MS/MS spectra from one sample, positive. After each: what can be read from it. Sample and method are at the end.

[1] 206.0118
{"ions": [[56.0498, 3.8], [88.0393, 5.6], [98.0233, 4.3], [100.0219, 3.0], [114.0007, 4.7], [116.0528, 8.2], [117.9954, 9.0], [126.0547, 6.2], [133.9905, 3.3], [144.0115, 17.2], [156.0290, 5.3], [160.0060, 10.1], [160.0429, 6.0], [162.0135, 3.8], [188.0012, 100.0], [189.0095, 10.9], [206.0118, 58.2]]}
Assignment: Likely formula C6H7NO5S ([M+H]+, ion C6H8NO5S+). Likely class: Carboxylic acids and derivatives. Estimated probability 0.85. Retention 199 s.
Peaks:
- 88.0393 = C3H6NO2+
- 98.0233 = C4H4NO2+
- 114.0007 = C4H4NOS+
- 117.9954 = C3H4NO2S+
- 126.0547 = C6H8NO2+
- 144.0115 = C5H6NO2S+
- 156.0290 = C6H6NO4+
- 160.0060 = C5H6NO3S+
- 188.0012 = C6H6NO4S+
- 189.0095 = C6H7NO4S+•
- 206.0118 = precursor
Ranked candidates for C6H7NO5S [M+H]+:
- 20% O=C(O)C1=NC(C(=O)O)CS(=O)C1 (in silico)
- 80% none of these

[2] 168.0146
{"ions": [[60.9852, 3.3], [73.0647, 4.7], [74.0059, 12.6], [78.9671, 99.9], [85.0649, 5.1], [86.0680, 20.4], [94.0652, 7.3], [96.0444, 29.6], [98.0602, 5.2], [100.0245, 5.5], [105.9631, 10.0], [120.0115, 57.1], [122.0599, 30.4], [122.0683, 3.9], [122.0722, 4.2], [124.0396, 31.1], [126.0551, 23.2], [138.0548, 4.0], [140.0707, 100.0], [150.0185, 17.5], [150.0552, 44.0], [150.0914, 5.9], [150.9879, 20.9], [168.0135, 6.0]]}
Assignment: Ion formula probably C4H10NO2S2+. This spectrum alone may not be enough to confirm it. Retention 201 s.

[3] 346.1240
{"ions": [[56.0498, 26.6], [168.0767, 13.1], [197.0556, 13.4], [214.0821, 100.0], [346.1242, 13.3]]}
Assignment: [M+H]+ of C13H19N3O8; best candidate, uncertain: 3-(3-amino-3-carboxypropyl)uridine, NC(CCn1c(=O)ccn(C2OC(CO)C(O)C2O)c1=O)C(=O)O. Estimated probability 0.66. Retention 201 s.
Peaks:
- 56.0498 = C3H6N+
- 168.0767 = C7H10N3O2+
- 197.0556 = C8H9N2O4+
- 214.0821 = C8H12N3O4+
- 346.1242 = precursor
Ranked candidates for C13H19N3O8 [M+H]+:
- 66% 3-(3-amino-3-carboxypropyl)uridine, NC(CCn1c(=O)ccn(C2OC(CO)C(O)C2O)c1=O)C(=O)O
- 34% none of these

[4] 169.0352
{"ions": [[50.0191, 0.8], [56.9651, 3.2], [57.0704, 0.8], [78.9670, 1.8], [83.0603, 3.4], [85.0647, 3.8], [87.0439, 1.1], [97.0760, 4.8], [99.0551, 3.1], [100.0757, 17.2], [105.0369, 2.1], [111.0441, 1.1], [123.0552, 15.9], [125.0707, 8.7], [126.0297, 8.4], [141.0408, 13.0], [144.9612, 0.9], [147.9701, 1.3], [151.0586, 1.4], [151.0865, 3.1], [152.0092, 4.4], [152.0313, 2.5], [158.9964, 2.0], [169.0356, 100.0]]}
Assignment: Composition C5H5N4O3+; not identified further. Retention 203 s.

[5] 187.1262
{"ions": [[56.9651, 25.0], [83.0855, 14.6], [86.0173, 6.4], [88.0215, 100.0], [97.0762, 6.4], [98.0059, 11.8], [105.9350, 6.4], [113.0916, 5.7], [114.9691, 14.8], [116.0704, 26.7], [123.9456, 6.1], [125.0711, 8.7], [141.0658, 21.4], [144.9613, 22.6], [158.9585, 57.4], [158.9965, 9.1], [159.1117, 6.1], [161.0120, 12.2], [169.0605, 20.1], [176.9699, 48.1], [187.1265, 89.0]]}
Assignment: Ion formula probably C9H19N2S+. This scan alone may not settle the call. Retention 205 s.

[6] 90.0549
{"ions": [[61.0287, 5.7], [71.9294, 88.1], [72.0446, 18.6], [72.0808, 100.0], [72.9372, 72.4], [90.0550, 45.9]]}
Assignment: Likely formula C3H7NO2 ([M+H]+, ion C3H8NO2+). Much of the strong signal is not assigned to this ion. Retention 206 s.

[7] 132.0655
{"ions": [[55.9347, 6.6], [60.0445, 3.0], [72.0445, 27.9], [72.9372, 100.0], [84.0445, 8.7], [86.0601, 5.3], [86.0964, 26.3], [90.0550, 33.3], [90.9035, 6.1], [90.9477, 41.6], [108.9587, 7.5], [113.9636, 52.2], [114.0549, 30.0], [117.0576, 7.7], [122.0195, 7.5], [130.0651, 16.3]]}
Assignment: Ion formula probably C5H10NO3+. Much of the strong signal is not assigned to this ion. Retention 207 s.

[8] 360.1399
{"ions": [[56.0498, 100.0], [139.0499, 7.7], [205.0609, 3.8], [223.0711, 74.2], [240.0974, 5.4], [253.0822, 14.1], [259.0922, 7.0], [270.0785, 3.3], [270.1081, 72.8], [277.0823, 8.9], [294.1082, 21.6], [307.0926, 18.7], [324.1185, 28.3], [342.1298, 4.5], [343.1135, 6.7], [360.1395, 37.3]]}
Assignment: Tentatively Cn1cc(C2OC(CO)C(O)C2O)c(=O)n(CCC(N)C(=O)O)c1=O or a related isomer (C14H21N3O8, [M+H]+). Estimated probability 0.52. Retention 208 s.
Peaks:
- 56.0498 = C3H6N+
- 139.0499 = C6H7N2O2+
- 223.0711 = C10H11N2O4+
- 240.0974 = C10H14N3O4+
- 253.0822 = C11H13N2O5+
- 259.0922 = C10H15N2O6+
- 270.1081 = C11H16N3O5+
- 277.0823 = C13H13N2O5+
- 294.1082 = C13H16N3O5+
- 307.0926 = C14H15N2O6+
- 324.1185 = C14H18N3O6+
- 342.1298 = C14H20N3O7+
- 343.1135 = C14H19N2O8+
- 360.1395 = precursor
Ranked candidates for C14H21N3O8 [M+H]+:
- 32% Cn1cc(C2OC(CO)C(O)C2O)c(=O)n(CCC(N)C(=O)O)c1=O
- 8% CC1(c2c[nH]c(=O)n(CCC(N)C(=O)O)c2=O)OC(CO)C(O)C1O
- 7% CC1(C2OC(CO)C(O)C2O)C=NC(=O)N(CCC(N)C(=O)O)C1=O
- 53% none of these

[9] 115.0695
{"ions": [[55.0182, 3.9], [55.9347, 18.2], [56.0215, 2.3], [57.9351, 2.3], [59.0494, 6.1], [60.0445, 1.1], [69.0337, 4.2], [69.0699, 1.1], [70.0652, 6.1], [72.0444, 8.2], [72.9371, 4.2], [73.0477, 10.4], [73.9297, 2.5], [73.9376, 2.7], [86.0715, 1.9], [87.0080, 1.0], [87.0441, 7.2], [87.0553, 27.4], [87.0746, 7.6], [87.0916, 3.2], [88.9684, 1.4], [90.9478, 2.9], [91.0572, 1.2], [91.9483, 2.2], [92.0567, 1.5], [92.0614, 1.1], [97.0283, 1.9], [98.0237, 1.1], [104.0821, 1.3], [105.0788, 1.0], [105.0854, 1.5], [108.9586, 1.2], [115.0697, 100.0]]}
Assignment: Composition C4H8N3O+; not identified further. What was isolated is the M+1 isotope of that ion. Retention 210 s.

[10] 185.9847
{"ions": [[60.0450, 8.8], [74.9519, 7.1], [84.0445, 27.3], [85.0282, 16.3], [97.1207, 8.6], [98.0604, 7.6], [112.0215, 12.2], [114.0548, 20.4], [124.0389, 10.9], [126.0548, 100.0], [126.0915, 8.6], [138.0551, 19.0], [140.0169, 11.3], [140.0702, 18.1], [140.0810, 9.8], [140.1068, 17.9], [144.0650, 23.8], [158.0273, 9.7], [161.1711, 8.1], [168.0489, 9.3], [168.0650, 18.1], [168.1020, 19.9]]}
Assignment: Likely iron adduct ion: FeC5H8NO3+. This scan alone may not settle the call. Estimated probability 0.89. Retention 211 s.

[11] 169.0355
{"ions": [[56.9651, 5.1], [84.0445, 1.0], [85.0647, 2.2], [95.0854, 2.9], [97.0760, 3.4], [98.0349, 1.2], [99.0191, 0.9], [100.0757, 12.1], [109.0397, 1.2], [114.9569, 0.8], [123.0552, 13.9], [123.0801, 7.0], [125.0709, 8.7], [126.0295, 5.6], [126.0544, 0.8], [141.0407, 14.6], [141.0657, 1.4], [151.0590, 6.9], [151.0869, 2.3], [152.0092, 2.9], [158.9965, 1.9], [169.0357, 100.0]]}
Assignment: Likely Uric acid, O=c1[nH]c(=O)c2[nH]c(O)nc2[nH]1 (C5H4N4O3, [M+H]+). Retention 211 s.

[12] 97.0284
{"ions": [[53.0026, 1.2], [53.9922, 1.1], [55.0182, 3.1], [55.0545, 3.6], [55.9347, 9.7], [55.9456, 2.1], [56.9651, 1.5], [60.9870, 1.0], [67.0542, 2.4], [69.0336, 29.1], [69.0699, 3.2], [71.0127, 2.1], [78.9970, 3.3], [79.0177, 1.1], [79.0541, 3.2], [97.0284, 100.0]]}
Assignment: Ion formula probably C5H5O2+. Estimated probability 0.62. Retention 211 s.
Peaks:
- 53.0026 = C3HO+
- 55.0182 = C3H3O+
- 69.0336 = C4H5O+
- 71.0127 = C3H3O2+
- 97.0284 = precursor
Ranked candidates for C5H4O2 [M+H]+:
- 11% 4-Pyrone, O=c1ccocc1
- 5% Furfural, O=Cc1ccco1
- 84% none of these

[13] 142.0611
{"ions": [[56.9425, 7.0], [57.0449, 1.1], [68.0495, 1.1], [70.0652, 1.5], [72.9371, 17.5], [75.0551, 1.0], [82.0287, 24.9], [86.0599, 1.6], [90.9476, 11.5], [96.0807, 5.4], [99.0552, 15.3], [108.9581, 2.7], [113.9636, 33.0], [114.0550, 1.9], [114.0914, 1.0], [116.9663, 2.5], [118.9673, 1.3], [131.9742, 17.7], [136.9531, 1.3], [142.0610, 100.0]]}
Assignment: Reads as inorganic or metal-containing ion. This scan alone may not settle the call. Estimated probability 0.78. Retention 213 s.

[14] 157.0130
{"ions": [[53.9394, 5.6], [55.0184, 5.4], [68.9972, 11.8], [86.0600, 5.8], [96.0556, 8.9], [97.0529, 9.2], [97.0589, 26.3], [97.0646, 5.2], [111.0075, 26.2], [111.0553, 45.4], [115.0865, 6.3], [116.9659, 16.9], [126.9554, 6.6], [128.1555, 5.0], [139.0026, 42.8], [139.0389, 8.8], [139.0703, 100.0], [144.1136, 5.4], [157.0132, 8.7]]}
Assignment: Likely formula C6H4O5 ([M+H]+, ion C6H5O5+). Retention 217 s.

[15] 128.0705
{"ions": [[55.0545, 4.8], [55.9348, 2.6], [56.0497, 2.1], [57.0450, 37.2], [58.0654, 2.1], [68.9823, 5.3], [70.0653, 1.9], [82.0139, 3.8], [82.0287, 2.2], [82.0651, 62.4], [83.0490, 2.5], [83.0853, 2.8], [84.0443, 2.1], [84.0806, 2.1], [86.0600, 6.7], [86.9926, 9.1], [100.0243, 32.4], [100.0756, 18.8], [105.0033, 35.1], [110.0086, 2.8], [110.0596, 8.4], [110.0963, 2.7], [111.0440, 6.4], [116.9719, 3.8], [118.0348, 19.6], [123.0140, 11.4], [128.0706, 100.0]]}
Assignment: Ion formula probably C6H10NO2+. Retention 217 s.

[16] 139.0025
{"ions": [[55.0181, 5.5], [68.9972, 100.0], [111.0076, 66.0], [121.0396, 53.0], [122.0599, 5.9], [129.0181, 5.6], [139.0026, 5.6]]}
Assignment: Ion formula probably C6H3O4+. Estimated probability 0.74. Retention 219 s.
Peaks:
- 55.0181 = C3H3O+
- 68.9972 = C3HO2+
- 111.0076 = C5H3O3+
- 139.0026 = precursor

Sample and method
Organism or sample type: Homo sapiens
Material: urine
Method: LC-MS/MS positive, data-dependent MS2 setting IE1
Treatment: smokers
Project: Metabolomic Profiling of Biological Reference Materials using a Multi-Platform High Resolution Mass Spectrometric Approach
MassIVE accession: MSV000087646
